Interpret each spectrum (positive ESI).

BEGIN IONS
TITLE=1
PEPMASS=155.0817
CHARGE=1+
155.082 999 C7H11N2O2+ precursor
113.964 389
86.097 325
137.071 190 C7H9N2O+ (H2O lost)
70.066 172 C4H8N+ (C3H3NO2 lost)
72.937 145
127.051 122 C5H7N2O2+ (C2H4 lost)
69.070 120 C5H9+ (C2H2N2O2 lost)
127.087 110 C6H11N2O+ (CO lost)
110.060 100 C6H8NO+ (CH3NO lost)
131.975 93
97.065 90 C6H9O+ (CH2N2O lost)
138.055 88 C7H8NO2+ (NH3 lost)
95.086 83
72.081 72 C4H10N+ (C3HNO2 lost)
96.044 66 C5H6NO+ (C2H5NO lost)
138.067 66
131.951 64
82.065 61 C5H8N+ (C2H3NO2 lost)
111.044 58 C6H7O2+ (CH4N2 lost)
71.049 58 C4H7O+ (C3H4N2O lost)
111.056 57 C5H7N2O+ (C2H4O lost)
END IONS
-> Best ion formula, uncertain: C7H11N2O2+. Retention 0.4 min.

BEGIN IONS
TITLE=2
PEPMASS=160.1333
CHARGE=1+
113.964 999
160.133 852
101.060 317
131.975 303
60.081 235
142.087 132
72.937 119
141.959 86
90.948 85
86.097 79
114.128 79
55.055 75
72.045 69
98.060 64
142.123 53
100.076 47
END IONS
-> The ion is C8H18NO2+. Some main peaks are unassigned, so the spectrum may be mixed. Retention 0.5 min.

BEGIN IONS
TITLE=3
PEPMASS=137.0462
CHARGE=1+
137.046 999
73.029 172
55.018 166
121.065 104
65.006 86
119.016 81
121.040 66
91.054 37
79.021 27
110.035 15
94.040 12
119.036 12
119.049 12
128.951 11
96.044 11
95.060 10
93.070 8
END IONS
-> C5H5N4O+; most likely C5H4N4O as [M+H]+. No structure assigned. Retention 0.4 min.

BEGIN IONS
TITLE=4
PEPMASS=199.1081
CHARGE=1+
199.108 999 C9H15N2O3+ precursor
181.097 733 C9H13N2O2+ (H2O lost)
163.087 711 C9H11N2O+ (2 H2O lost)
128.951 550
84.081 353 C5H10N+
131.975 319
181.134 317
153.102 257 C8H13N2O+ (CH2O2 lost)
74.097 241 C4H12N+
72.081 227 C4H10N+
86.097 227 C5H12N+
171.088 225
164.107 218
158.961 213
146.962 207
108.044 199 C6H6NO+ (C3H9NO2 lost)
125.071 196 C6H9N2O+ (C3H6O2 lost)
135.092 187 C8H11N2+ (CH2O2 + H2O lost)
135.946 184
88.969 183
121.076 162 C7H9N2+ (C2H6O3 lost)
128.107 157 C7H14NO+ (C2HNO2 lost)
END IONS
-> Best ion formula, uncertain: C9H15N2O3+. Retention 0.5 min.

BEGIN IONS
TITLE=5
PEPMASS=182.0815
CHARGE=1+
136.076 999 C8H10NO+ (CH2O2 lost)
113.964 428
165.055 395 C9H9O3+ (NH3 lost)
123.044 359 C7H7O2+ (C2H5NO lost)
87.044 235 C4H7O2+ (C5H5NO lost)
96.044 234 C5H6NO+ (C4H6O2 lost)
182.082 222 C9H12NO3+ precursor
119.049 211 C8H7O+ (CH5NO2 lost)
129.055 201 C6H9O3+ (C3H3N lost)
147.044 192 C9H7O2+ (H2O + NH3 lost)
131.975 107
141.959 101
137.079 92
91.054 64 C7H7+ (C2H5NO3 lost)
159.969 59
57.034 53 C3H5O+
159.013 44
166.058 44
END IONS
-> Tentatively Tyrosine, NC(Cc1ccc(O)cc1)C(=O)O (C9H11NO3, [M+H]+). Retention 0.3 min.
Possible structures for C9H11NO3 [M+H]+ (probability): Tyrosine, NC(Cc1ccc(O)cc1)C(=O)O 0.68 | something else 0.32

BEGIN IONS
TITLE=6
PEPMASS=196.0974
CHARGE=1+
196.098 999 C10H14NO3+ precursor
96.044 737 C5H6NO+
101.060 450 C5H9O2+ (C5H5NO lost)
55.055 233 C4H7+
87.044 192 C4H7O2+
81.034 172 C5H5O+
110.060 152 C6H8NO+ (C4H6O2 lost)
179.118 148
179.082 133
150.055 131 C8H8NO2+ (C2H6O lost)
89.060 117 C4H9O2+
133.032 107
83.049 97 C5H7O+
122.060 91 C7H8NO+ (C3H6O2 lost)
152.071 90 C8H10NO2+ (C2H4O lost)
172.952 86
86.097 79
144.998 73
72.081 72 C4H10N+
70.066 70 C4H8N+
73.029 67 C3H5O2+
178.086 67 C10H12NO2+ (H2O lost)
END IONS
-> C10H14NO3+; most likely C10H13NO3 as [M+H]+. No structure assigned. Retention 0.4 min.

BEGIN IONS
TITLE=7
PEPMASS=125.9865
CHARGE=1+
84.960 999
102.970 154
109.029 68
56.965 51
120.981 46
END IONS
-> Probably not a sample metabolite as such: calcium adduct ion, CaC3H4NO2+. Retention 0.4 min.

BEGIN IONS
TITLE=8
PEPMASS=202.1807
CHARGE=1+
202.181 999 C11H24NO2+ precursor
70.065 445 C4H8N+
102.091 418 C5H12NO+
86.097 290 C5H12N+
112.087 201
84.081 152 C5H10N+
186.076 145
62.060 127 C2H8NO+
138.055 125
140.107 109 C8H14NO+ (C3H10O lost)
126.055 99
114.066 96
130.050 88
84.045 87 C4H6NO+
130.086 65 C6H12NO2+ (C5H12 lost)
144.066 62
158.081 61
114.055 59
185.165 58
129.103 57
103.123 56
72.081 54 C4H10N+
END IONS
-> C11H24NO2+; most likely C11H23NO2 as [M+H]+. No structure assigned. A better scan would help confirm this. Retention 0.3 min.
Possible structures for C11H23NO2 [M+H]+ (probability): 4-Hydroxy-1-(2-hydroxyethyl)-2,2,6,6-tetramethylpiperidine, CC1(C)CC(O)CC(C)(C)N1CCO 0.21 | something else 0.79

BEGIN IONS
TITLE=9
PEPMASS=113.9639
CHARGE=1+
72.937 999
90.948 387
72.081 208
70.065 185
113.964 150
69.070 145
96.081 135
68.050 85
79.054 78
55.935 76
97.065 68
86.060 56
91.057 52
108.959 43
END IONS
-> Probably not a sample metabolite as such: iron adduct ion, FeC2H4NO+. Retention 0.4 min.

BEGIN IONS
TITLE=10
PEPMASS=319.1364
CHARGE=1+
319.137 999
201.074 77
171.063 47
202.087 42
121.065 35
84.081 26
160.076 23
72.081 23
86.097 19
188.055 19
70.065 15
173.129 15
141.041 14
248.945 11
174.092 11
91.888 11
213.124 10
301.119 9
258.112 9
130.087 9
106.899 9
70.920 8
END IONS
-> Low-mass fragments fit 173.129 C8H17N2O2+, 130.087 C6H12NO2+, 121.065 C8H9O+, 86.097 C5H12N+, 84.081 C5H10N+, 72.081 C4H10N+, 70.065 C4H8N+. Retention 0.4 min.

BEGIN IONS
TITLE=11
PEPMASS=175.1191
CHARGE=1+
159.076 999
70.065 867 C4H8N+
113.071 591 C5H9N2O+ (CH6N2O lost)
116.071 414 C5H10NO2+ (*CCCC(N)C(=O)O)
115.087 291 C5H11N2O+ (CH4N2O lost)
175.119 251 C6H15N4O2+ precursor
60.056 216
112.076 211
87.044 121 C4H7O2+ (C2H8N4 lost)
114.055 118 C5H8NO2+ (CH7N3 lost)
98.060 116 C5H8NO+ (CH7N3O lost)
84.081 86 C5H10N+ (CH5N3O2 lost)
130.098 81 C5H12N3O+ (CH3NO lost)
158.081 67
158.092 65 C6H12N3O2+ (NH3 lost)
130.087 58
140.107 58
60.081 54 C3H10N+
140.071 54
86.097 53 C5H12N+ (CH3N3O2 lost)
102.091 49 C5H12NO+ (CH3N3O lost)
117.055 49
END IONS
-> Likely Arginine, NC(N)=NCCCC(N)C(=O)O (C6H14N4O2, [M+H]+). Likely class: Carboxylic acids and derivatives. Retention 0.2 min.
Possible structures for C6H14N4O2 [M+H]+ (probability): Arginine, NC(N)=NCCCC(N)C(=O)O 0.89 | something else 0.11

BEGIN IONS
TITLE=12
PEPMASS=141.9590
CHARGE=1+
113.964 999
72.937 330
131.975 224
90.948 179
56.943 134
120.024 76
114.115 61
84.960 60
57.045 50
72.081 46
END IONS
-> Likely inorganic or metal-containing ion. Retention 0.4 min.

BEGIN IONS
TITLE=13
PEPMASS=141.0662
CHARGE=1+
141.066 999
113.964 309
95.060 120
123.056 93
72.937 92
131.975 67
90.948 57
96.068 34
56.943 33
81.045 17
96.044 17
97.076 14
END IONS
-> Best ion formula, uncertain: C6H9N2O2+. Retention 0.3 min.

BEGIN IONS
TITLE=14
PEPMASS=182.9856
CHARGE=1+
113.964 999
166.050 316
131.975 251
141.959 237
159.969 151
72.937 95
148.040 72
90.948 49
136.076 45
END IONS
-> Likely inorganic or metal-containing ion. Retention 0.4 min.

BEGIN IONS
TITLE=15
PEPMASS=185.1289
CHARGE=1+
140.071 999 C7H10NO2+ (C2H7N lost)
166.050 274
112.076 216 C6H10NO+ (C3H7NO lost)
167.053 149
126.092 113 C7H12NO+ (C2H5NO lost)
148.040 90
167.082 82
84.081 82 C5H10N+
185.129 62 C9H17N2O2+ precursor
117.980 55
125.108 47 C7H13N2+ (C2H4O2 lost)
141.074 44
84.960 44
END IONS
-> C9H17N2O2+; most likely C9H16N2O2 as [M+H]+. No structure assigned. Retention 0.4 min.
Possible structures for C9H16N2O2 [M+H]+ (probability): CC(=O)NCCCCCNC=C=O (in silico) 0.10 | N-(4-acetamidobutyl)prop-2-enamide, C=CC(=O)NCCCCNC(C)=O (in silico) 0.05 | something else 0.85

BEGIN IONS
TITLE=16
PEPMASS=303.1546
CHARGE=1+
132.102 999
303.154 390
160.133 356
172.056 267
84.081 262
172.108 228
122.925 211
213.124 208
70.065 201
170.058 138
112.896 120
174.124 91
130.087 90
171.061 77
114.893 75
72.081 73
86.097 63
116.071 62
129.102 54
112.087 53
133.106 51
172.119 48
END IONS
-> Low-mass fragments fit 174.124 C7H16N3O2+, 172.108 C7H14N3O2+, 160.133 C8H18NO2+, 132.102 C6H14NO2+, 130.087 C6H12NO2+, 129.102 C6H13N2O+, 116.071 C5H10NO2+, 112.087 C5H10N3+, 86.097 C5H12N+, 84.081 C5H10N+, 72.081 C4H10N+, 70.065 C4H8N+. Tentative formulas, best first: C13H23N2O6+ (64% of fragment height). Retention 0.2 min.

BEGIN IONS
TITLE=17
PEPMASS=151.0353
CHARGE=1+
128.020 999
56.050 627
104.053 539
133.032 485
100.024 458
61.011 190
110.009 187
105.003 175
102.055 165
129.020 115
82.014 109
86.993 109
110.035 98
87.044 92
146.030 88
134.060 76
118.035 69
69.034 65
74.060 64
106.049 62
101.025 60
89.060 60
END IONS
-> Probably not a sample metabolite as such: magnesium adduct ion, MgC5H7N2O2+. A better scan would help confirm this. Retention 0.3 min.

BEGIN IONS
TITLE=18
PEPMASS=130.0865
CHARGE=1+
84.081 999 C5H10N+ (CH2O2 lost)
130.087 466 C6H12NO2+ precursor
84.045 133 C4H6NO+ (C2H6O lost)
85.084 57
70.065 45 C4H8N+ (C2H4O2 lost)
END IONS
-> Tentatively Pipecolic acid, O=C(O)C1CCCCN1 (C6H11NO2, [M+H]+). Likely class: Carboxylic acids and derivatives. Retention 0.3 min.
Possible structures for C6H11NO2 [M+H]+ (probability): Pipecolic acid, O=C(O)C1CCCCN1 0.69 | something else 0.31

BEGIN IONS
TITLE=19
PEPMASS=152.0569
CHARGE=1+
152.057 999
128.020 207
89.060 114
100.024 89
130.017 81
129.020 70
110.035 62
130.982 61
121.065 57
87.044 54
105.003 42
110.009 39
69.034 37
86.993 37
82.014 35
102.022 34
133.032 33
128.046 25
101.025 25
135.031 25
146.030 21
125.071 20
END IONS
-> Best ion formula, uncertain: C5H6N5O+. Retention 0.4 min.

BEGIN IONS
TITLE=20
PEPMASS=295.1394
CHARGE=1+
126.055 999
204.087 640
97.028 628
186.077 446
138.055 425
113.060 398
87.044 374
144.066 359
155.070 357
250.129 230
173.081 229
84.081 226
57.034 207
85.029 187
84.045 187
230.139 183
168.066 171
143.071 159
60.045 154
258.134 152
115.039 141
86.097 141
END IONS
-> Low-mass fragments fit 168.066 C8H10NO3+, 144.066 C6H10NO3+, 143.071 C7H11O3+, 138.055 C7H8NO2+, 126.055 C6H8NO2+, 115.039 C5H7O3+, 113.060 C6H9O2+, 87.044 C4H7O2+, 86.097 C5H12N+, 85.029 C4H5O2+, 84.081 C5H10N+, 84.045 C4H6NO+, 60.045 C2H6NO+, 57.034 C3H5O+. Retention 0.4 min.

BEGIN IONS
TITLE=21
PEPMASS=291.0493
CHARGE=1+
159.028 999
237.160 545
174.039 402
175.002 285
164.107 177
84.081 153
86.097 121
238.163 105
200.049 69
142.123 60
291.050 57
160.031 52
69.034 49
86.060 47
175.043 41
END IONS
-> Low-mass fragments fit 86.097 C5H12N+, 84.081 C5H10N+. Retention 0.4 min.

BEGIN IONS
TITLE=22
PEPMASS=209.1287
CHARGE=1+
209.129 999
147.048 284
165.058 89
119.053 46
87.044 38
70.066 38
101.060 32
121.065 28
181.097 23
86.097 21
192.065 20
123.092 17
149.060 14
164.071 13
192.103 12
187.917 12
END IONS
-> Best ion formula, uncertain: C11H17N2O2+. A better scan would help confirm this. Retention 0.5 min.

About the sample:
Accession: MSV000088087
